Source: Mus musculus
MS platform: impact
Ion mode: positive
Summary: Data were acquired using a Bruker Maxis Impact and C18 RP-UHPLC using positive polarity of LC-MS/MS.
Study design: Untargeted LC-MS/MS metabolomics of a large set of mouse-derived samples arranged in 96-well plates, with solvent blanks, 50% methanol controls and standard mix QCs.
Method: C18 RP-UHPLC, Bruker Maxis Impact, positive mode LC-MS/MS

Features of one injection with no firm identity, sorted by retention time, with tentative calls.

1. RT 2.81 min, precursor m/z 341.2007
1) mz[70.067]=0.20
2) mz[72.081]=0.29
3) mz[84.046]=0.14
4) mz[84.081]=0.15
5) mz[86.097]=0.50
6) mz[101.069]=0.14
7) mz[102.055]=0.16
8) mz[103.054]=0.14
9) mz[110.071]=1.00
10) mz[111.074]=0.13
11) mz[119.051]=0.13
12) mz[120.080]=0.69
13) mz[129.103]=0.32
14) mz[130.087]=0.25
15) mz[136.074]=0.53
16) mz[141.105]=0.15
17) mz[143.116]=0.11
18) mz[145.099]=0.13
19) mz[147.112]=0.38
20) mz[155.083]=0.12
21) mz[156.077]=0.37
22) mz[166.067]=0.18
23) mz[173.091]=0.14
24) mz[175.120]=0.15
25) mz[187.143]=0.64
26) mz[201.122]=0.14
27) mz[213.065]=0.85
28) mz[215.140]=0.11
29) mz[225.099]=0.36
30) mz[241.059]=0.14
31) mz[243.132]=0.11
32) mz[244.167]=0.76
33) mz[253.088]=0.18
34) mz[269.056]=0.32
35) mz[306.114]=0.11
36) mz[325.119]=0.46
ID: Low-mass fragments fit 156.077 C6H10N3O2+, 130.087 C6H12NO2+, 103.054 C8H7+, 102.055 C4H8NO2+, 86.097 C5H12N+, 84.081 C5H10N+, 72.081 C4H10N+. Commonly read as 86.097 (leucine or isoleucine immonium), though other structures fit.

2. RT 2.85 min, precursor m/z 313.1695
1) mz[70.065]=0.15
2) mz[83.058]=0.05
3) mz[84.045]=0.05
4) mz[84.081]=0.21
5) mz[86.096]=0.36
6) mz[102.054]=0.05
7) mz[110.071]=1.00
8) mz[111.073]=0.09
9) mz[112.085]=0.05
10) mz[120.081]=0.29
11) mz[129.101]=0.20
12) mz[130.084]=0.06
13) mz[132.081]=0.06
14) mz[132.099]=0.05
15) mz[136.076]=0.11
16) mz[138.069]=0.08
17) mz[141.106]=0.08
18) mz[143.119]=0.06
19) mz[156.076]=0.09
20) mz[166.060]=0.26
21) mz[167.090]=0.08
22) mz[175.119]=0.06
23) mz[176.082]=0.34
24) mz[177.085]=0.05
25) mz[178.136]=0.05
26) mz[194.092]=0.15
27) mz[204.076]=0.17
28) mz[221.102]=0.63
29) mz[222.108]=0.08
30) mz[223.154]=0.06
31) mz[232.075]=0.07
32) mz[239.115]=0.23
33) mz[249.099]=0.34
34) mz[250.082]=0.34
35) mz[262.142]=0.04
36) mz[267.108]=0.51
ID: Low-mass fragments fit 132.081 C9H10N+, 110.071 C5H8N3+, 86.096 C5H12N+, 84.081 C5H10N+, 70.065 C4H8N+. Commonly read as 110.071 (histidine immonium), 86.096 (leucine or isoleucine immonium), 84.081 (lysine or pipecolate immonium), though other structures fit.

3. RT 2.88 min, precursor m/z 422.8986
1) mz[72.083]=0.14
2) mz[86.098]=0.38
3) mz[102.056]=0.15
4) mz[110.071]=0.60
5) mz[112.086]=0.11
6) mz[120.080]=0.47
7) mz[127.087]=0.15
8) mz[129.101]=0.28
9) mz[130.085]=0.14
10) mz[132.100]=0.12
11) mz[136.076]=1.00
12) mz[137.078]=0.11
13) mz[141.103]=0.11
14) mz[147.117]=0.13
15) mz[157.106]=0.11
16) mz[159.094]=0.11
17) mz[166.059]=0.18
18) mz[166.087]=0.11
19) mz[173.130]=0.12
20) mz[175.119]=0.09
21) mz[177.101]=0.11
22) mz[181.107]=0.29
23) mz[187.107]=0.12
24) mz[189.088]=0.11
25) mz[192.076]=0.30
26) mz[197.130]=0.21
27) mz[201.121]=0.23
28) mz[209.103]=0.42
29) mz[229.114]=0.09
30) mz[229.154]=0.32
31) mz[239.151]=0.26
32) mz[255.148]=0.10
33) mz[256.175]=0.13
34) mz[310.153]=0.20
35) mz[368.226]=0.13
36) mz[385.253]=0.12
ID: Low-mass fragments fit 147.117 C11H15+, 136.076 C8H10NO+, 110.071 C5H8N3+. Commonly read as 136.076 (tyrosine immonium), 110.071 (histidine immonium), though other structures fit.

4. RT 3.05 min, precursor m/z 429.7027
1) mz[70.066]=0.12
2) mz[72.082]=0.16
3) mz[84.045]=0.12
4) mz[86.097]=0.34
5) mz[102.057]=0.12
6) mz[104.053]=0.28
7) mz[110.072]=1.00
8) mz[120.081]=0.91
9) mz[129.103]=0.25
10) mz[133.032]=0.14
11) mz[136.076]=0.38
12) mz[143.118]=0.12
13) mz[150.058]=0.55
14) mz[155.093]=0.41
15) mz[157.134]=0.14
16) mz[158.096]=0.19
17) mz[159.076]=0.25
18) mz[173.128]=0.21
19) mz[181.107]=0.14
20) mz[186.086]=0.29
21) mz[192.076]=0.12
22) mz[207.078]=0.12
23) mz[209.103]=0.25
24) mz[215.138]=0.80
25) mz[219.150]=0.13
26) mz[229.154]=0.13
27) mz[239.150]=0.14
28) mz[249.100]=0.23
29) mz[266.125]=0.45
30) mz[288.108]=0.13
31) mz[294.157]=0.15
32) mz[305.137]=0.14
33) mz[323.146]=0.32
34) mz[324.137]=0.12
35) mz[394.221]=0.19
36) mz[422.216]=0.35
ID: Low-mass fragments fit 155.093 C6H11N4O+, 143.118 C7H15N2O+, 136.076 C8H10NO+, 110.072 C5H8N3+, 86.097 C5H12N+, 84.045 C4H6NO+. Commonly read as 136.076 (tyrosine immonium), 110.072 (histidine immonium), 86.097 (leucine or isoleucine immonium), though other structures fit.

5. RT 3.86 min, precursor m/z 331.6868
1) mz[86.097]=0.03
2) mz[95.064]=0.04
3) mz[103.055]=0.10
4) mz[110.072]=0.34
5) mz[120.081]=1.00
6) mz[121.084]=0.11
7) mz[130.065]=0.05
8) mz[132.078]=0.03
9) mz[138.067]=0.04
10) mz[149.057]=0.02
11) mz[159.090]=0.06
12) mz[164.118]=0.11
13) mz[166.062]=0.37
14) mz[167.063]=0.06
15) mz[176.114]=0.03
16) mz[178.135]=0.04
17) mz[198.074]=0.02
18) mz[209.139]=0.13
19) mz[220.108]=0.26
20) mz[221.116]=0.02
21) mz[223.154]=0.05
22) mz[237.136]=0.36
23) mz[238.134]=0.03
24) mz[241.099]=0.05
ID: Low-mass fragments fit 110.072 C5H8N3+. Commonly read as 110.072 (histidine immonium), though other structures fit.

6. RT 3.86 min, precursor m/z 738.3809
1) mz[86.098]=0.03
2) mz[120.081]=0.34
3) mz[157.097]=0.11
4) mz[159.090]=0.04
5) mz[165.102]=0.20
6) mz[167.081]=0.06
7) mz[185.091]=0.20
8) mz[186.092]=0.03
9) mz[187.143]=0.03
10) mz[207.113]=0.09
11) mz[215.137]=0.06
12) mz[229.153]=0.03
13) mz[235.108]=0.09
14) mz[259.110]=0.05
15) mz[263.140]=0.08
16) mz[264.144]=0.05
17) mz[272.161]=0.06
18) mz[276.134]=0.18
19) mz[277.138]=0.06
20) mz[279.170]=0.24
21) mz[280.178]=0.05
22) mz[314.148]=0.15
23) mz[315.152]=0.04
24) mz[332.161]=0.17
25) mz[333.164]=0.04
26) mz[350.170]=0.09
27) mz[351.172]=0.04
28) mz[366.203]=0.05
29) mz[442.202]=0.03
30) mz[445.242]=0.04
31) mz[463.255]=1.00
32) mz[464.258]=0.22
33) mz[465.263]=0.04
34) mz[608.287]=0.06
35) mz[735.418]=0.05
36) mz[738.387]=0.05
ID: Low-mass fragments fit 167.081 C8H11N2O2+, 165.102 C9H13N2O+, 157.097 C7H13N2O2+.

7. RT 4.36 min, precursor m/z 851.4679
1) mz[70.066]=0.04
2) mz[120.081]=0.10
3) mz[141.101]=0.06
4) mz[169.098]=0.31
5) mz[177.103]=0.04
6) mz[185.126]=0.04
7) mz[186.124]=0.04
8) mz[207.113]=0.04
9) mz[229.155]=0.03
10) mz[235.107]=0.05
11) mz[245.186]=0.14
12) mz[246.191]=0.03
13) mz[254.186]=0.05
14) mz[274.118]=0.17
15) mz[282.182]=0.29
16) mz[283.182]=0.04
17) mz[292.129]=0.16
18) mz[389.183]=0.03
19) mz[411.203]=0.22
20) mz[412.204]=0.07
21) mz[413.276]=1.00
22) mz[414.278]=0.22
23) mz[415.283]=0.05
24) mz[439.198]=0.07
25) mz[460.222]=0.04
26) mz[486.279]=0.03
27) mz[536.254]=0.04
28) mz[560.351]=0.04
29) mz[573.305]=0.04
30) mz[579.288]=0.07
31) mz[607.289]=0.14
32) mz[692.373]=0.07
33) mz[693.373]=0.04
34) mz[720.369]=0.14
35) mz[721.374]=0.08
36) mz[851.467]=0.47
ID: Tentative composition C43H63N8O10+. (p = 0.54).
Assigned peaks: 851.467 C43H63N8O10+ precursor; 720.369 C37H50N7O8+; 579.288 C25H39N8O8+; 573.305 C32H45O9+; 460.222 C27H30N3O4+; 292.129 C14H18N3O4+; 282.182 C14H24N3O3+; 274.118 C14H16N3O3+; 254.186 C13H24N3O2+; 245.186 C12H25N2O3+; 169.098 C8H13N2O2+; 141.101 C7H13N2O+; 70.066 C4H8N+

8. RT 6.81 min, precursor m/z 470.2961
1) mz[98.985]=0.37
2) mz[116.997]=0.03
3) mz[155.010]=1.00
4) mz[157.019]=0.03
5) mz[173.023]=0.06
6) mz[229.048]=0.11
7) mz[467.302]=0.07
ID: Tentatively the lipid LPG O-16:1 (C22H45O8P, [M+H]+). The selected precursor is its M+1 isotope peak. (p = 0.62)

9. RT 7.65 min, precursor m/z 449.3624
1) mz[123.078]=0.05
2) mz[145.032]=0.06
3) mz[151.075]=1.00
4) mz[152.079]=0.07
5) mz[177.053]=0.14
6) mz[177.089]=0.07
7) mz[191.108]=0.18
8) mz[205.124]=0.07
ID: Tentative composition C28H49O4+. Another ion of the same compound would help confirm this. (p = 0.77).
Assigned peaks: 151.075 C9H11O2+

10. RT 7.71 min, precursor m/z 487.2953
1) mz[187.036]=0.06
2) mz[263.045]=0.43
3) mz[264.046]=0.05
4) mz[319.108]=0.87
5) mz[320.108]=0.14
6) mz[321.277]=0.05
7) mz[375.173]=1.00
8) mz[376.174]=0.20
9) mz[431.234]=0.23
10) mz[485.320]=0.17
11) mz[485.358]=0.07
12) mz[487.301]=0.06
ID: [M+H]+ of C29H43O4P; best candidate, uncertain: CC(C)(C)c1cc2c(c(C(C)(C)C)c1)OP(=O)(O)Oc1c(cc(C(C)(C)C)cc1C(C)(C)C)C2. Class: Organic phosphoric acids and derivatives. (p = 0.53).
Candidates for C29H43O4P [M+H]+, with the chance of each: 0.53 CC(C)(C)c1cc2c(c(C(C)(C)C)c1)OP(=O)(O)Oc1c(cc(C(C)(C)C)cc1C(C)(C)C)C2; 0.04 CC(C)(C)c1ccc2c(C(C)(C)C)c1Cc1c(C(C)(C)C)ccc(c1C(C)(C)C)OP(=O)(O)O2; 0.04 COP1(=O)Oc2c(cc(C(C)(C)C)cc2C(C)(C)C)-c2cc(C(C)(C)C)cc(C(C)(C)C)c2O1; 0.04 CC(C)(C)c1cc2c(c(C(C)(C)C)c1)Cc1c(cc(C(C)(C)C)cc1C(C)(C)C)OP(=O)(O)O2; 0.35 none of these
Assigned peaks: 487.301 C29H44O4P+ precursor; 431.234 C25H36O4P+ loss of C4H8; 375.173 C21H28O4P+; 319.108 C17H20O4P+

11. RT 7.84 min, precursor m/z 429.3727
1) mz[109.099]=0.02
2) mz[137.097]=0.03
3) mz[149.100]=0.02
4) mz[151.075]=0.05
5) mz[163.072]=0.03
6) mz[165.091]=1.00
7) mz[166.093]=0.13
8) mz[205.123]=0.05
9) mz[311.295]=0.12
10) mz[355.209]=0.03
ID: Likely formula C29H48O2 ([M+H]+, ion C29H49O2+). Class: Prenol lipids. (p = 0.83).
Candidates for C29H48O2 [M+H]+, with the chance of each: 0.19 Cc1c(C)c2c(c(C)c1O)CCC(C)(C=CCC(C)CCCC(C)CCCC(C)C)O2; 0.05 Cc1c(C)c2c(c(C)c1O)CCC(C)(CCCC(C)CCCC(C)CCC1CC1C)O2; 0.04 C=C(C)C(CCC(C)CCCC(C)C)CCC1(C)CCc2c(C)c(O)c(C)c(C)c2O1; 0.03 CCCCCCCCCCCCCC=CCC1(C)CCc2c(C)c(O)c(C)c(C)c2O1; 0.69 none of these
Assigned peaks: 311.295 C20H39O2+; 205.123 C13H17O2+; 165.091 C10H13O2+; 151.075 C9H11O2+

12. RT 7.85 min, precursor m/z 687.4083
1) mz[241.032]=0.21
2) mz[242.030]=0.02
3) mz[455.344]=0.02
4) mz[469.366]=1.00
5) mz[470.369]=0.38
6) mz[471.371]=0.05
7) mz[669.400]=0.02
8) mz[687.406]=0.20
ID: Unknown.
